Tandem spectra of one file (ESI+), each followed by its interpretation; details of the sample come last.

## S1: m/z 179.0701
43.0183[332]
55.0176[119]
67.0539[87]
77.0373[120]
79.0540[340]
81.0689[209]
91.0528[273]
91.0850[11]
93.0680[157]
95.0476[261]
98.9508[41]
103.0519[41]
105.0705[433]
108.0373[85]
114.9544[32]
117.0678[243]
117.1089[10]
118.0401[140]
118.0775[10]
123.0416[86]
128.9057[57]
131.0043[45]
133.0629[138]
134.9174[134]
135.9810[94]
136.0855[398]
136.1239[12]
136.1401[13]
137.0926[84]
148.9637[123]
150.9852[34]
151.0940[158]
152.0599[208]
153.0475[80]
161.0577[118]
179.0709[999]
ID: The ion is C10H11O3+.

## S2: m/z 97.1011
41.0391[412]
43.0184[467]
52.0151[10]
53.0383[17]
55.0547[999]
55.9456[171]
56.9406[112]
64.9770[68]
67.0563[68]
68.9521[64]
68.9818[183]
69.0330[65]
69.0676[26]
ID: Best ion formula, uncertain: C7H13+. This spectrum alone may not be enough to confirm it. Confidence 0.81.
Assigned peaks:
- m/z 41.0391 C3H5+ loss of C4H8
- m/z 55.0547 C4H7+ loss of C3H6

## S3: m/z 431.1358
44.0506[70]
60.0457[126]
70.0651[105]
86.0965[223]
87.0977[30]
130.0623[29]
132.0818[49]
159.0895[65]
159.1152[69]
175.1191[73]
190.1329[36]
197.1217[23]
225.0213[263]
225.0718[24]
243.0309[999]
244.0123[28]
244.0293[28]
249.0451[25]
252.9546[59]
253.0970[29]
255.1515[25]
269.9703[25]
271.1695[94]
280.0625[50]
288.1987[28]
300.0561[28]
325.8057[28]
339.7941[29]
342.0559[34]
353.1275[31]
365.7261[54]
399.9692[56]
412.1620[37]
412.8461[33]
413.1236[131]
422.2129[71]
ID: Ranked ion formulas (unconfirmed): C22H24ClN2O5+, score 0.18. By mass alone: 86.0965 C5H12N+, 70.0651 C4H8N+. Often a marker: 86.0965 (leucine or isoleucine immonium); isomers are possible.

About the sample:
Sample origin: Homo sapiens
MS platform: 6545 Q-TOF LC/MS
Study: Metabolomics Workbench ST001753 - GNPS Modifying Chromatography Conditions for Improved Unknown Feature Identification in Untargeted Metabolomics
Tags: GNPS
Repository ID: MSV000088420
